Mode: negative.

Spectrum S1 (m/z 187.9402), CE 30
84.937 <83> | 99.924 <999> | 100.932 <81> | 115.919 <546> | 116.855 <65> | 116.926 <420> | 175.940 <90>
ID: Reads as inorganic or metal-containing ion. It comes off at 0.3 min.

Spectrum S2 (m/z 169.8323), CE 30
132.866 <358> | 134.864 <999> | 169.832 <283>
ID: Reads as inorganic or metal-containing ion. A better scan would help confirm this. It comes off at 0.1 min.

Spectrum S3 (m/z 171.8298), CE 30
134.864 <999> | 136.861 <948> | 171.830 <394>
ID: Reads as inorganic or metal-containing ion. A better scan would help confirm this. It comes off at 0.1 min.

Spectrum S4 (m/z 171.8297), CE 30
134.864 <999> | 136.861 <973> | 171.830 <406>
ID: Reads as inorganic or metal-containing ion. A better scan would help confirm this. It comes off at 0.0 min.

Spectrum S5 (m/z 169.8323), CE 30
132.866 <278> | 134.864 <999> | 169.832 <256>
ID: Reads as inorganic or metal-containing ion. A better scan would help confirm this. It comes off at 0.3 min.

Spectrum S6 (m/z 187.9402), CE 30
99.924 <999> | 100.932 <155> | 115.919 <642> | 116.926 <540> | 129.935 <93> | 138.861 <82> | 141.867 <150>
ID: Reads as inorganic or metal-containing ion. It comes off at 0.2 min.

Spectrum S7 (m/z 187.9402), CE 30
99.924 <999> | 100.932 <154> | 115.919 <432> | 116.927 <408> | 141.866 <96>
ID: Reads as inorganic or metal-containing ion. It comes off at 0.2 min.

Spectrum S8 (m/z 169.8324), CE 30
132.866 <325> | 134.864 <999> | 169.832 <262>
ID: Reads as inorganic or metal-containing ion. A better scan would help confirm this. It comes off at 0.3 min.

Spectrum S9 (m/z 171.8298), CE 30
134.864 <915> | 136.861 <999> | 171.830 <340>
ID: Reads as inorganic or metal-containing ion. A better scan would help confirm this. It comes off at 0.1 min.

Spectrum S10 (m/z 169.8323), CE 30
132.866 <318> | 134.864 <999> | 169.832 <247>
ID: Reads as inorganic or metal-containing ion. A better scan would help confirm this. It comes off at 0.2 min.

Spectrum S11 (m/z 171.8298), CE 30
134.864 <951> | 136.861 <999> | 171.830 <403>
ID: Reads as inorganic or metal-containing ion. A better scan would help confirm this. It comes off at 0.2 min.

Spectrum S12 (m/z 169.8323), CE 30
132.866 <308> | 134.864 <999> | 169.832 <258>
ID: Reads as inorganic or metal-containing ion. A better scan would help confirm this. It comes off at 0.2 min.

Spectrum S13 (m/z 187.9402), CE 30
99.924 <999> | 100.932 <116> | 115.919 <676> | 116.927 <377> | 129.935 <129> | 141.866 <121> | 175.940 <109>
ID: Reads as inorganic or metal-containing ion. It comes off at 0.0 min.

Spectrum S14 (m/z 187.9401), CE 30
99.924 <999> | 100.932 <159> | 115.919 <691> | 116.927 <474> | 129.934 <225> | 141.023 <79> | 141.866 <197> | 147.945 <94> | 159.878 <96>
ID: Reads as inorganic or metal-containing ion. It comes off at 0.1 min.

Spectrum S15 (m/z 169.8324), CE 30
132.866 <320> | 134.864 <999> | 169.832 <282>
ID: Reads as inorganic or metal-containing ion. A better scan would help confirm this. It comes off at 0.0 min.

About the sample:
Instrument: Thermo Q Exactive Plus Orbitrap
This injection: method: HILIC, negative mode; run type: pooled QC; material: Jejunum
Dataset: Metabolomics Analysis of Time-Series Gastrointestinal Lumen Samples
